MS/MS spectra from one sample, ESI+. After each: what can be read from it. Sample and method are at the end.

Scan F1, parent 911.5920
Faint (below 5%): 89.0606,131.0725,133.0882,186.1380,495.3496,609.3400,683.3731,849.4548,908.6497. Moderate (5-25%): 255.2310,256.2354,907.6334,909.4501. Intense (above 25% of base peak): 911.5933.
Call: The ion is C44H88NaO17+. This ion alone may not settle the call. RT = 406 s

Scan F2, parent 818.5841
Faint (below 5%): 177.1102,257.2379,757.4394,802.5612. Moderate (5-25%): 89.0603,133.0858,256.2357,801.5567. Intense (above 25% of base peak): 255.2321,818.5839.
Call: Assigned ions: 801.5567 C40H81O15+, 255.2321 C16H31O2+, 133.0858 C6H13O3+, 89.0603 C4H9O2+. [M+NH4]+ of C40H80O15; probably CCCCCCCCCCCCCC(=O)OCCOCCOCCOCCOCCOCCOCCOCCOCCOCCOCCOCCOCCO or a near isomer. Likely class: Fatty Acyls. Confidence 0.78. RT = 406 s.
Chance of each structure for C40H80O15 [M+NH4]+: CCCCCCCCCCCCCC(=O)OCCOCCOCCOCCOCCOCCOCCOCCOCCOCCOCCOCCOCCO: 0.78; something else: 0.22

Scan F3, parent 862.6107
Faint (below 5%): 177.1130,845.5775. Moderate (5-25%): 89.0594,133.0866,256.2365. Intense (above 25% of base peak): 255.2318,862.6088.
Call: Assigned ions: 255.2318 C16H31O2+, 133.0866 C6H13O3+, 89.0594 C4H9O2+. [M+NH4]+ of C42H84O16; probably CCCCCCCCCCCCCC(=O)OCCOCCOCCOCCOCCOCCOCCOCCOCCOCCOCCOCCOCCOCCO or a near isomer. Likely class: Fatty Acyls. Confidence 0.78. RT = 407 s.
Chance of each structure for C42H84O16 [M+NH4]+: CCCCCCCCCCCCCC(=O)OCCOCCOCCOCCOCCOCCOCCOCCOCCOCCOCCOCCOCCOCCO: 0.78; something else: 0.22

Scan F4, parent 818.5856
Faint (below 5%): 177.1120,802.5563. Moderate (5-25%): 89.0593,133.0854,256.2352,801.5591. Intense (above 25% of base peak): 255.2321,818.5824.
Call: Main product ions: 801.5591 C40H81O15+, 255.2321 C16H31O2+, 133.0854 C6H13O3+, 89.0593 C4H9O2+. [M+NH4]+ of C40H80O15; probably CCCCCCCCCCCCCC(=O)OCCOCCOCCOCCOCCOCCOCCOCCOCCOCCOCCOCCOCCO or a near isomer. Likely class: Fatty Acyls. Confidence 0.78. RT = 407 s.
Chance of each structure for C40H80O15 [M+NH4]+: CCCCCCCCCCCCCC(=O)OCCOCCOCCOCCOCCOCCOCCOCCOCCOCCOCCOCCOCCO: 0.78; something else: 0.22

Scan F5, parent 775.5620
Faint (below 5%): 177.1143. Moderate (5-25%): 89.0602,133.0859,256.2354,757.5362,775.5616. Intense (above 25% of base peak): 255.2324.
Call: Tentative composition C39H81O14+. What was isolated is the M+2 isotope of that ion. Confidence 0.64. RT = 408 s

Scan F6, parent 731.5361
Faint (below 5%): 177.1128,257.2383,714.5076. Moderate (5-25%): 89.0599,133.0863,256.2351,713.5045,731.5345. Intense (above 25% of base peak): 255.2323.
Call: By mass alone: 133.0863 C6H13O3+, 89.0599 C4H9O2+. Tentative formulas, best first: C46H71N2O5+ 0.16. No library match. RT = 408 s

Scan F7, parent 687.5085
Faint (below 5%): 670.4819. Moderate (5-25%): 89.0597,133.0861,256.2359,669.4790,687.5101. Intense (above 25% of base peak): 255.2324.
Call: Tentative composition C35H73O12+. What was isolated is the M+2 isotope of that ion. Confidence 0.67. RT = 409 s

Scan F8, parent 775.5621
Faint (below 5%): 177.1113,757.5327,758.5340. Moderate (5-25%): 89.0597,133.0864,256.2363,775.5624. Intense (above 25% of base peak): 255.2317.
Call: By mass alone: 133.0864 C6H13O3+, 89.0597 C4H9O2+. No formula scored well. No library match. RT = 409 s

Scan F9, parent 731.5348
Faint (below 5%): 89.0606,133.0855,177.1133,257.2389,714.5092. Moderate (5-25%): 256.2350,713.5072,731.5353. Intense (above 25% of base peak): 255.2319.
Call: Tentative formulas, best first: C39H76N2O8P+ 0.45. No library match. RT = 410 s

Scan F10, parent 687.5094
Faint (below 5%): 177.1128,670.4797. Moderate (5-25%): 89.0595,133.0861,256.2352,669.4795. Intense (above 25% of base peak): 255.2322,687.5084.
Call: Tentative composition C35H73O12+. What was isolated is the M+2 isotope of that ion. Confidence 0.59. RT = 411 s

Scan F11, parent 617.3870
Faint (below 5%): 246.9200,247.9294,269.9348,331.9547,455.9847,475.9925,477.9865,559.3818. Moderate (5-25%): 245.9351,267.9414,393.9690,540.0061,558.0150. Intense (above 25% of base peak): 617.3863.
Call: Tentative composition C30H58NaO11+. This scan alone may not settle the call. RT = 411 s

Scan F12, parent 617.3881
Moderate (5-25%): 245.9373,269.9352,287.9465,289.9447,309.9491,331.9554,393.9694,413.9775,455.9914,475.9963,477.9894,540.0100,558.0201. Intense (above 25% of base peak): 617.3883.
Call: Tentative composition C30H58NaO11+. This scan alone may not settle the call. RT = 412 s

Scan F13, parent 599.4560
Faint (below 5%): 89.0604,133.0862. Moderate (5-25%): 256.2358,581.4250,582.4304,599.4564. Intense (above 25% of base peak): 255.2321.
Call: Tentative composition C31H65O10+. What was isolated is the M+2 isotope of that ion. Confidence 0.58. RT = 412 s

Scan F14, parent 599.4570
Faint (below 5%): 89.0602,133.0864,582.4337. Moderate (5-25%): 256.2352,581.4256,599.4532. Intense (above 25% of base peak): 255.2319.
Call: Tentative composition C31H65O10+. What was isolated is the M+2 isotope of that ion. Confidence 0.54. RT = 413 s

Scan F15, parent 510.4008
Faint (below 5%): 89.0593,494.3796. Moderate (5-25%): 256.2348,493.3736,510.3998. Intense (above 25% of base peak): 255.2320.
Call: Losses from the precursor: NH3 to 493.3736. [M+NH4]+ of C26H52O8; a weak lead is CCCCCCCCCCCCCC(=O)OCCOCCOCCOCCOCCOCCO or something close to it. Likely class: Fatty Acyls. Confidence 0.60. RT = 414 s.
Chance of each structure for C26H52O8 [M+NH4]+: CCCCCCCCCCCCCC(=O)OCCOCCOCCOCCOCCOCCO: 0.60; something else: 0.40

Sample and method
Organism: Homo sapiens
Instrument: maXis impact HD
Study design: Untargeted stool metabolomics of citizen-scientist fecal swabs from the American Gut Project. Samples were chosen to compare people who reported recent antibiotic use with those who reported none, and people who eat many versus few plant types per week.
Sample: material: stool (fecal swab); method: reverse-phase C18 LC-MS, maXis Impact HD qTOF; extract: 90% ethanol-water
Dataset: American Gut Phase 1 - Metabolomics
MassIVE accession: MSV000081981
